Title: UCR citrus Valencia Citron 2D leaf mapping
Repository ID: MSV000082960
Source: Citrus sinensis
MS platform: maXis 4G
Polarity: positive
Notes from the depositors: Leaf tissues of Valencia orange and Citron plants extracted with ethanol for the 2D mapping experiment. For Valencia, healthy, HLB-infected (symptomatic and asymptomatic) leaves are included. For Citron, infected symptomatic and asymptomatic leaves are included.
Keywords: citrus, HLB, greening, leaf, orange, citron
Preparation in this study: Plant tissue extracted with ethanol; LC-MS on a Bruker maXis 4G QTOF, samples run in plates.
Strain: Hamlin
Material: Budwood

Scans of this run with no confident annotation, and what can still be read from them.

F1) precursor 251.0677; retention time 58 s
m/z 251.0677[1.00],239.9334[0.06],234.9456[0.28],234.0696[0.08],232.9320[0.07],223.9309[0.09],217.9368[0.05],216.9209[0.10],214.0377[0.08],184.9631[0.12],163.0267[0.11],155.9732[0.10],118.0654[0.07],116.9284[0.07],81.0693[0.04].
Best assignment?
Composition C14H12NaO3+; not identified further. This ion alone may not settle the call.

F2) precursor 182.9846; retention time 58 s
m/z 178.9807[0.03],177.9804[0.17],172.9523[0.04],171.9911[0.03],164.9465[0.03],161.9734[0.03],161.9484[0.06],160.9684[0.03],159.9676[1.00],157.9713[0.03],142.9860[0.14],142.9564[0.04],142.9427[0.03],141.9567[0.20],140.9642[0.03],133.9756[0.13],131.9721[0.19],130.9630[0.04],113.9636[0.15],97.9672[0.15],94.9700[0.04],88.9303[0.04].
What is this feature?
Reads as inorganic or metal-containing ion. (p = 0.80)

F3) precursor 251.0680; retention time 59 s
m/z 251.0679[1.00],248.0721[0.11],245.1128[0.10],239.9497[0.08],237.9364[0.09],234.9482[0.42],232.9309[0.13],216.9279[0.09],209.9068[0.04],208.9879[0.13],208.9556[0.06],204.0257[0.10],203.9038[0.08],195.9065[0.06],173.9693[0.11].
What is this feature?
Tentative composition C14H12NaO3+. This ion alone may not settle the call.

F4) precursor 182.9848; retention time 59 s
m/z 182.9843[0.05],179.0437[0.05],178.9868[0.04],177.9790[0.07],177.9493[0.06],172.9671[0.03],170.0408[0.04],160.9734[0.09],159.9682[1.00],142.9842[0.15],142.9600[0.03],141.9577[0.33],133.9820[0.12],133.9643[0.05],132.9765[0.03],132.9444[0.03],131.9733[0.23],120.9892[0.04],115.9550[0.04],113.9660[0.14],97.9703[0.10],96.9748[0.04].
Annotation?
Reads as inorganic or metal-containing ion. (p = 0.80)

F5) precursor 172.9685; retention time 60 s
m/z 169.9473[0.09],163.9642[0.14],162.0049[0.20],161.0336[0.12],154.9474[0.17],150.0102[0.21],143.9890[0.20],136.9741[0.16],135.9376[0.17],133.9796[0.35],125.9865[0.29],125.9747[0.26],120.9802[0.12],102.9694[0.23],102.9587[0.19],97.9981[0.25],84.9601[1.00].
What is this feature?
Reads as inorganic or metal-containing ion. (p = 0.65)

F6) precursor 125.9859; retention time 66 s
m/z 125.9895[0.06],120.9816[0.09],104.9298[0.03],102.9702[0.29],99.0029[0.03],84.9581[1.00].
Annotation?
Reads as calcium adduct ion (CaC3H4NO2+). (p = 0.65)

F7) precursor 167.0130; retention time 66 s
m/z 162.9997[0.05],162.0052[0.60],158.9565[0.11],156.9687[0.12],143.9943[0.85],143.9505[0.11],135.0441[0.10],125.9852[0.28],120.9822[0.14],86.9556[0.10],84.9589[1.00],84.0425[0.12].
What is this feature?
Reads as inorganic or metal-containing ion. (p = 0.80)

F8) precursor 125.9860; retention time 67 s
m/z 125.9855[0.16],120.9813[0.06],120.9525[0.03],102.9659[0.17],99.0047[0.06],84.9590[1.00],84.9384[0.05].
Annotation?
Reads as calcium adduct ion (CaC3H4NO2+). (p = 0.65)

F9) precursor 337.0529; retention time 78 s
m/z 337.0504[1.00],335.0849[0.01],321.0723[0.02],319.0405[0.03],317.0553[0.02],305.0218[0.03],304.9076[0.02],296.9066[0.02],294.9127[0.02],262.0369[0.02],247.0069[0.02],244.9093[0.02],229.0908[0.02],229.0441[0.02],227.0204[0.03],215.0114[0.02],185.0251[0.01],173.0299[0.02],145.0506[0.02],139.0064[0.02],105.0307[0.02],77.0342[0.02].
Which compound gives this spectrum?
Composition C13H14NaO9+; not identified further. This ion alone may not settle the call.

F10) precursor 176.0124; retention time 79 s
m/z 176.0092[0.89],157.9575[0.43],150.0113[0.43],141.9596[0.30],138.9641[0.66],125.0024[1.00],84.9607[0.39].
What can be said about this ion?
Reads as inorganic or metal-containing ion. (p = 0.65)

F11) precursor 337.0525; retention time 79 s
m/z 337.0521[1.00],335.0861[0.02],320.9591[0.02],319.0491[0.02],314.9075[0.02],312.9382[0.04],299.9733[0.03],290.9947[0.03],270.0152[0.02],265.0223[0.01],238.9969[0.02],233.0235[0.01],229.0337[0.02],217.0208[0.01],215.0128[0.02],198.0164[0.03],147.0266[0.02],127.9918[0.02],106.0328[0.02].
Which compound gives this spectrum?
Composition C13H14NaO9+; not identified further. This ion alone may not settle the call.

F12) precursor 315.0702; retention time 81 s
m/z 297.0559[0.26],294.9242[0.09],293.8876[0.06],291.0775[0.15],285.0446[0.08],282.8976[0.07],273.8911[0.12],273.0185[0.08],272.8325[0.09],269.0232[0.08],266.9190[0.08],265.0683[0.10],247.0298[0.09],228.9405[0.09],215.0512[0.06],195.0648[0.10] = C10H11O4+ loss of C3H4O5,150.0660[0.07],149.0610[0.76],147.0257[0.18],127.0356[0.07],123.0439[0.49] = C7H7O2+ loss of C6H8O7,105.0333[1.00] = C7H5O+.
Identity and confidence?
[M+H]+ of C13H14O9; best candidate, uncertain: 2-benzoyloxy-3,4,5-trihydroxyhexanedioic acid, O=C(OC(C(=O)O)C(O)C(O)C(O)C(=O)O)c1ccccc1. A better scan would help confirm this. (p = 0.59).
Ranked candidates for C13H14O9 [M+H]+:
  2-benzoyloxy-3,4,5-trihydroxyhexanedioic acid, O=C(OC(C(=O)O)C(O)C(O)C(O)C(=O)O)c1ccccc1 (0.59)
  other (0.41)

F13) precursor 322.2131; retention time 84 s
m/z 322.2125[1.00] = C17H28N3O3+ (precursor),305.1874[0.17],302.0171[0.05],299.8816[0.05],299.0850[0.10],282.0829[0.10],281.0818[0.30],281.0351[0.07],252.9179[0.06],242.8621[0.07],234.1109[0.48] = C13H16NO3+ loss of C4H12N2,219.1821[0.07],219.0584[0.06],208.1406[0.06],177.0562[0.64] = C13H7N+•,164.1675[0.08],145.0280[0.15] = C9H5O2+ loss of C8H23N3O,130.0765[0.05],129.1347[0.10],119.0160[0.05],117.0347[0.06],87.0434[0.06] = C4H7O2+.
Annotation?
Ion C17H28N3O3+, likely [M+H]+ of C17H27N3O3; structure open. A better scan would help confirm this. (p = 0.86).
Ranked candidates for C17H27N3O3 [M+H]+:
  COc1cc(C=CC(=O)NCCCCNCCCN)ccc1O (0.16)
  COc1cc(C=CC(=O)NCCCNCCCCN)ccc1O (in silico) (0.09)
  other (0.75)

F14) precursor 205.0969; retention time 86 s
m/z 205.0967[0.14] = C11H13N2O2+ (precursor),201.0692[0.05],191.0609[0.07],189.0717[0.17],188.0706[1.00] = C11H10NO2+ loss of NH3,180.9828[0.05],179.0530[0.04],170.0669[0.10],170.0485[0.04],160.0725[0.04],160.0206[0.05],159.0922[0.16],151.0157[0.04],150.0450[0.04],146.0574[0.14],144.0787[0.25],142.0646[0.06] = C10H8N+ loss of CH5NO2,138.0432[0.04],130.0645[0.04] = C9H8N+ loss of C2H5NO2,118.0631[0.06],117.0561[0.06],114.9657[0.05].
What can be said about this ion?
Ion C11H13N2O2+, likely [M+H]+ of C11H12N2O2; structure open. (p = 0.90).
Ranked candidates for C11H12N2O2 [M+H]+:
  Tryptophan, NC(Cc1c[nH]c2ccccc12)C(=O)O (0.10)
  2-(1H-indol-3-ylmethylamino)acetic acid, O=C(O)CNCc1c[nH]c2ccccc12 (0.08)
  other (0.82)

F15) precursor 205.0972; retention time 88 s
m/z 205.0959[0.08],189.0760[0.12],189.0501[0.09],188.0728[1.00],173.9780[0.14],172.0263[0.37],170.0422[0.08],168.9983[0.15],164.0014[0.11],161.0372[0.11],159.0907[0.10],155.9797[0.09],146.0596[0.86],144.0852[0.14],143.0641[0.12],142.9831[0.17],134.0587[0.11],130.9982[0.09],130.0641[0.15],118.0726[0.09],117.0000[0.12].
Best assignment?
Ion C11H13N2O2+, likely [M+H]+ of C11H12N2O2; structure open.

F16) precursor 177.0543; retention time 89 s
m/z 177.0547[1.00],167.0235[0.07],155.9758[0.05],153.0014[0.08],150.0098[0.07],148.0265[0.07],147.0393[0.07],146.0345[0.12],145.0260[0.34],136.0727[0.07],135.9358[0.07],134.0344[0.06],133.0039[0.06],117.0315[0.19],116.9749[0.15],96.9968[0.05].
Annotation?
Ion C10H9O3+, likely [M+H]+ of C10H8O3; structure open.

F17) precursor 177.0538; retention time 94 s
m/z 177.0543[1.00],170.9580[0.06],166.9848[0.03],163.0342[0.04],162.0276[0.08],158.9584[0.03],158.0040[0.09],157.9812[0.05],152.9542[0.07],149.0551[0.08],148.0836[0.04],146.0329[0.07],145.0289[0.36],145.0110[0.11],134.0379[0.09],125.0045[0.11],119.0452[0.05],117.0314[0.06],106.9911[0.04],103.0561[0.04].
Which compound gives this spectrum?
Composition C10H9O3+; not identified further. A better scan would help confirm this.

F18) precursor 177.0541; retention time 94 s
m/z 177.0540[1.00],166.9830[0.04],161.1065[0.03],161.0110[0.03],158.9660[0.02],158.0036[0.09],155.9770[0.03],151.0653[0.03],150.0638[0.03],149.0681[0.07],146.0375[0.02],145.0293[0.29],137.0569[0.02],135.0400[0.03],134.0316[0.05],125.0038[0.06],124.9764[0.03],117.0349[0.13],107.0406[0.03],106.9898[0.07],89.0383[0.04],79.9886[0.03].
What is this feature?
Composition C10H9O3+; not identified further. A better scan would help confirm this.

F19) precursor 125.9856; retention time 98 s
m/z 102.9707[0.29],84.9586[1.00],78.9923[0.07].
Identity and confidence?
Reads as calcium adduct ion (CaC3H4NO2+). A better scan would help confirm this. (p = 0.84)

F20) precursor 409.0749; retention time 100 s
m/z 409.0747[1.00] = C16H18NaO11+ (precursor),389.0528[0.04],370.8791[0.04],341.0587[0.03],304.9710[0.04],294.9505[0.04],290.9922[0.03],255.0217[0.04],233.0282[0.45] = C8H9O8+ loss of C8H9NaO3,221.0346[0.04],217.8543[0.04],199.0354[0.21] = C10H8NaO3+,181.9796[0.03],178.0564[0.05],177.0560[0.42],149.0526[0.04],145.0266[0.08],141.9510[0.03],131.0399[0.04],106.0366[0.04],105.0312[0.07] = C5H6NaO+,90.9453[0.03].
Identity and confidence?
[M+Na]+ of C16H18O11, probably O-Feruloylgalactaric acid, COc1cc(C=CC(=O)OC(C(=O)O)C(O)C(O)C(O)C(=O)O)ccc1O. Class: Organooxygen compounds. A better scan would help confirm this. (p = 0.78).
Ranked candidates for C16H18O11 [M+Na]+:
  O-Feruloylgalactaric acid, COc1cc(C=CC(=O)OC(C(=O)O)C(O)C(O)C(O)C(=O)O)ccc1O (0.78)
  other (0.22)

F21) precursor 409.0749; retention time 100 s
m/z 409.0733[1.00] = C16H18NaO11+ (precursor),392.0262[0.03],386.9984[0.09],383.0753[0.03],371.0129[0.04],365.0529[0.06],357.0109[0.03],341.0010[0.11],255.0106[0.04] = C8H8NaO8+ loss of C8H10O3,239.0231[0.04],233.0282[0.28] = C8H9O8+ loss of C8H9NaO3,202.0171[0.04],200.0322[0.06],199.0394[0.17],178.0590[0.06],177.0543[0.54] = C10H9O3+ feruloyl acylium,147.0312[0.04],146.0298[0.07],145.0272[0.12] = C9H5O2+,128.9530[0.03],105.0328[0.09] = C7H5O+,81.9536[0.04].
Annotation?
[M+Na]+ of C16H18O11, probably O-Feruloylgalactaric acid, COc1cc(C=CC(=O)OC(C(=O)O)C(O)C(O)C(O)C(=O)O)ccc1O. A better scan would help confirm this. (p = 0.79).
Ranked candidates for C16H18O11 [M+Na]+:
  O-Feruloylgalactaric acid, COc1cc(C=CC(=O)OC(C(=O)O)C(O)C(O)C(O)C(=O)O)ccc1O (0.79)
  other (0.21)

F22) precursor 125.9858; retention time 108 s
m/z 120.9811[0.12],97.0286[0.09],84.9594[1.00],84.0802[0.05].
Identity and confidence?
Reads as inorganic or metal-containing ion. (p = 0.65)
